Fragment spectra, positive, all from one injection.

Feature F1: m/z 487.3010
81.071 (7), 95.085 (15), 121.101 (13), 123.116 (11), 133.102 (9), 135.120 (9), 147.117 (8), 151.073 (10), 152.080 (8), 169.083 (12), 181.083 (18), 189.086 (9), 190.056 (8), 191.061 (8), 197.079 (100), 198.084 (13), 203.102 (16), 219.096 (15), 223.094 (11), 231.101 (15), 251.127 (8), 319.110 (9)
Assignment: Main product ions: 231.101 C14H15O3+, 197.079 C8H14NaO4+, 181.083 C8H14NaO3+, 169.083 C7H14NaO3+, 121.101 C9H13+, 95.085 C7H11+. Ion formula probably C27H44NaO6+. RT 487 s.

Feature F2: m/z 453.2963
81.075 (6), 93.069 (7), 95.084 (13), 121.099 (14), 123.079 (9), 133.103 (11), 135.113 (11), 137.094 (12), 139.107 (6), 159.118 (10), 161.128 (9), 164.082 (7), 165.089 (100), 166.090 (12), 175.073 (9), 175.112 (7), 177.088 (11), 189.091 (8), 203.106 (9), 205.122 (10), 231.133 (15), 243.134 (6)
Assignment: No confident formula. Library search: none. RT 495 s.

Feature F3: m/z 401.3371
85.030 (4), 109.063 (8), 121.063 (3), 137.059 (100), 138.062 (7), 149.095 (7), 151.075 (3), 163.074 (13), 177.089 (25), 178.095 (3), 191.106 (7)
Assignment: Tentative formulas, best first: C22H45N2O4+ (47% of fragment height). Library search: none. RT 517 s.

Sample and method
Organism or sample type: Mus musculus
MS platform: maXis
Preparation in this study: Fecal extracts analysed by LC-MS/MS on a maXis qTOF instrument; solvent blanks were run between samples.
Method: maXis qTOF, LC-MS/MS
Treatment: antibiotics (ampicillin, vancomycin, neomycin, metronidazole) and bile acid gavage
Time: before antibiotics
Material: feces
Study: Antibiotic Mice Gavage Fecal Longitudinal Study
MassIVE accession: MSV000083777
